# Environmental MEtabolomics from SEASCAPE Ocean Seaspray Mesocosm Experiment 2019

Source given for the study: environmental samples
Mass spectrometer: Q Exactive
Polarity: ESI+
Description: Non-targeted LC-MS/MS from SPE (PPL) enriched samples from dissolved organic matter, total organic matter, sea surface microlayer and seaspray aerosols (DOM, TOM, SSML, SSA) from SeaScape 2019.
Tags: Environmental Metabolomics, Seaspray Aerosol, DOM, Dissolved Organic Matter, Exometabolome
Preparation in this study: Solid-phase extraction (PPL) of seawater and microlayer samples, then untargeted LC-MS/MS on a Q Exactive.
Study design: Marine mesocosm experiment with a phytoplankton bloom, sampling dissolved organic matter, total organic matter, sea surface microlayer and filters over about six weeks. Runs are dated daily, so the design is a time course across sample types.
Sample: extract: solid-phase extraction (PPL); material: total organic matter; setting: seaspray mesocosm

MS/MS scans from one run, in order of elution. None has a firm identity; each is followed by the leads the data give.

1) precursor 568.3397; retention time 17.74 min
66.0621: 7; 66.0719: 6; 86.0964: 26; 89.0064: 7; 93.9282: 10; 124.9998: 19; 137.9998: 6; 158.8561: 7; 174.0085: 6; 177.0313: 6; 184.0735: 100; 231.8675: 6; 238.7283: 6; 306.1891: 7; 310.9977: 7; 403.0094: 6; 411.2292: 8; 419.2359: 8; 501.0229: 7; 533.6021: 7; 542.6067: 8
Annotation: Fragments: 184.0735 C5H15NO4P+, 124.9998 C2H6O4P+, 86.0964 C5H12N+. Tentatively the lipid LPC 22:6 (C30H50NO7P, [M+H]+). (p = 0.51)

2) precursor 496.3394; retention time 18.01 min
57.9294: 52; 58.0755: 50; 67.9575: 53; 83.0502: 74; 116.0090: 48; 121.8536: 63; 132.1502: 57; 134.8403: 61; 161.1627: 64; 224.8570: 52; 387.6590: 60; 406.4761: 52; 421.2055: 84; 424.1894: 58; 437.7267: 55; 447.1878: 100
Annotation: Ion formula C24H51NO7P+; adduct and structure open. A better scan would help confirm this. Some main peaks are unassigned, so the spectrum may be mixed.

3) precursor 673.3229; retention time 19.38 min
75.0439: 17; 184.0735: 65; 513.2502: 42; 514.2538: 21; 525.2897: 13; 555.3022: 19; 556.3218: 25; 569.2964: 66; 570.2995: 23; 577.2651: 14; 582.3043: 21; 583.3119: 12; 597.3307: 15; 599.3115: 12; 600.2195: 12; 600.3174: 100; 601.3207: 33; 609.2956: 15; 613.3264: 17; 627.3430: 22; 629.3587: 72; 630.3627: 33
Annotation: Small ions: 75.0439 C3H7O2+.

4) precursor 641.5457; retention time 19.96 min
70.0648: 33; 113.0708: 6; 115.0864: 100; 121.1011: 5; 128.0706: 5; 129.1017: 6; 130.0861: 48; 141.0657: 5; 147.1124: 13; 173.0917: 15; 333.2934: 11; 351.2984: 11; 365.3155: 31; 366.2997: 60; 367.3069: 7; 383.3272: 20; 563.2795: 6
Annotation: Main product ions: 366.2997 C22H40NO3+, 130.0861 C6H12NO2+, 115.0864 C5H11N2O+. Likely formula C37H72N2O6 ([M+H]+, ion C37H73N2O6+). (p = 0.77)

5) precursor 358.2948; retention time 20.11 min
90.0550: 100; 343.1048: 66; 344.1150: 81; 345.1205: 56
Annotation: Ion formula probably C20H40NO4+.

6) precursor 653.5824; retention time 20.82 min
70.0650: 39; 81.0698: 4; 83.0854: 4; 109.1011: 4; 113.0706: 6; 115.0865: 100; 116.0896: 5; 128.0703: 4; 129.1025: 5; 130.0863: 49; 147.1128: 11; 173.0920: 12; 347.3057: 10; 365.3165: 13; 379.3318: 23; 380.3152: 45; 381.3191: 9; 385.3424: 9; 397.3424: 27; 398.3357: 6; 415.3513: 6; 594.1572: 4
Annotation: Main product ions: 380.3152 C23H42NO3+, 130.0863 C6H12NO2+, 115.0865 C5H11N2O+, 70.0650 C4H8N+. Likely formula C39H76N2O5 ([M+H]+, ion C39H77N2O5+). (p = 0.79).
Structure candidates for C39H76N2O5 [M+H]+, most likely first: 0.14 CCCCCCCCCCCCCCCC(=O)OC(CCCCCCCCC)CCCCCCCC(=O)NC(CCCN)C(=O)O; 0.08 CCCCCCCCCCCCCCCCC(=O)OC(CCCCCCCC)CCCCCCCC(=O)NC(CCCN)C(=O)O; 0.06 5-amino-2-(9-decanoyloxytetracosanoylamino)pentanoic acid, CCCCCCCCCCCCCCCC(CCCCCCCC(=O)NC(CCCN)C(=O)O)OC(=O)CCCCCCCCC; 0.05 CCCCCCCCCCCCCCCCC(=O)OC(CCCCCCCCCCCCCC)CC(=O)NC(CCCN)C(=O)O; 0.04 5-amino-2-(9-undecanoyloxytricosanoylamino)pentanoic acid, CCCCCCCCCCCCCCC(CCCCCCCC(=O)NC(CCCN)C(=O)O)OC(=O)CCCCCCCCCC; 0.63 none of these

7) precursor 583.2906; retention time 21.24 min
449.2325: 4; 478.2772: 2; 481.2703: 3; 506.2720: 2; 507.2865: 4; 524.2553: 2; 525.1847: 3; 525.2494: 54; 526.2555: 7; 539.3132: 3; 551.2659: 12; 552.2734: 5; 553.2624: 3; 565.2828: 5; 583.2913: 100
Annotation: Precursor loses CH4O to 551.2659. Ion formula probably C34H39N4O5+. (p = 0.51)

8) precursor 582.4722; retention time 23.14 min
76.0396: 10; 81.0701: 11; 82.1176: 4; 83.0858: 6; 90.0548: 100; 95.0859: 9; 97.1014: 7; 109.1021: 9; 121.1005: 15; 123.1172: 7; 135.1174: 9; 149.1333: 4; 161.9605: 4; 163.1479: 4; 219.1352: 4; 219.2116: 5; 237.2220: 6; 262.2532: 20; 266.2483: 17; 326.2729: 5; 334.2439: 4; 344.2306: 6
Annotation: Likely formula C34H63NO6 ([M+H]+, ion C34H64NO6+). (p = 0.83)

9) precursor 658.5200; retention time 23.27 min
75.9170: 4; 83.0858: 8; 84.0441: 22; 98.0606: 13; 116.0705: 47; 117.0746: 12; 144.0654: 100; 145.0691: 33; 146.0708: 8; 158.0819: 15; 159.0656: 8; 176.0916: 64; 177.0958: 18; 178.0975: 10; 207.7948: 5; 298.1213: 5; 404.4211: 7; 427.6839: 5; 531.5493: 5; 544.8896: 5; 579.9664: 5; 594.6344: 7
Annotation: Small ions: 144.0654 C6H10NO3+, 116.0705 C5H10NO2+, 84.0441 C4H6NO+. Often a marker: 84.0441 (glutamate or glutamine fragment); isomers are possible.

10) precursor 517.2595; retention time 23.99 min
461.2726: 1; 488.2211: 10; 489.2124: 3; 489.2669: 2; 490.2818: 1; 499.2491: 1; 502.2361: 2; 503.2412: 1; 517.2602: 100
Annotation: Ion formula probably C33H33N4O2+. Likely class: Tetrapyrroles and derivatives. (p = 0.69).
Structure candidates for C33H32N4O2 [M+H]+, most likely first: 0.44 C=Cc1c(C)c2cc3nc4c5c6[nH]c(cc7nc(cc1[nH]2)C(C)=C7CC)c(C)c6C(=O)C5=C(O)CCC4C3C; 0.56 none of these

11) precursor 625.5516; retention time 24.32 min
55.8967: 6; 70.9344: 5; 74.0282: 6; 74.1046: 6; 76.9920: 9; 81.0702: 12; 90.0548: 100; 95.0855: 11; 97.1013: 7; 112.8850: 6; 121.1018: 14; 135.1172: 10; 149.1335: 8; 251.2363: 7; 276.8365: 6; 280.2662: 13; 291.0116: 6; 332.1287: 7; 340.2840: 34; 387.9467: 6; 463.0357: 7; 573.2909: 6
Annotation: Fragments: 340.2840 C20H38NO3+, 121.1018 C9H13+, 90.0548 C3H8NO2+, 81.0702 C6H9+. Likely formula C37H69NO5 ([M+NH4]+, ion C37H73N2O5+). Likely class: Carboxylic acids and derivatives. (p = 0.77).
Structure candidates for C37H69NO5 [M+NH4]+, most likely first: 0.17 COC(=O)CNC(=O)CC(CCCCCCCCCCCC(C)C)OC(=O)CCC=CCCCCCCCCCC(C)C (in silico); 0.83 none of these

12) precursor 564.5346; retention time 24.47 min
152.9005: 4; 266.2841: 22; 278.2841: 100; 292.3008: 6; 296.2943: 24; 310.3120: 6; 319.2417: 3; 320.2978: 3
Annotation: Tentatively the lipid Cer 36:1;O3 (C36H71NO4, [M+H-H2O]+). This ion alone may not settle the call. (p = 0.52)

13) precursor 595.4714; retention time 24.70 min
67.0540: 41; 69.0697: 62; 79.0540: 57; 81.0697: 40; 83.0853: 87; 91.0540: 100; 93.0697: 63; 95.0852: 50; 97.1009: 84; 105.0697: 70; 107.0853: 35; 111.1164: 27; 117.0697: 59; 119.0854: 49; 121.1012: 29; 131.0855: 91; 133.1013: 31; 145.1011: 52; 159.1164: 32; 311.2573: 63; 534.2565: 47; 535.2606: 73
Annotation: Main product ions: 131.0855 C10H11+, 91.0540 C7H7+. Ion formula probably C39H63O4+.

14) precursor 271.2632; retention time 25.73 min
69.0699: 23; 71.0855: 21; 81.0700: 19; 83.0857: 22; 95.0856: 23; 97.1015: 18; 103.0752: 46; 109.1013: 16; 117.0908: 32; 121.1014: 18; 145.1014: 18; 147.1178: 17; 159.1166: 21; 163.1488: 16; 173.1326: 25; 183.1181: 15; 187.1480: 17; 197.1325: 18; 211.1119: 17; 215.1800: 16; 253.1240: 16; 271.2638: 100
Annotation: Main product ions: 117.0908 C6H13O2+, 103.0752 C5H11O2+, 69.0699 C5H9+. Ion formula C17H35O2+; adduct and structure open.
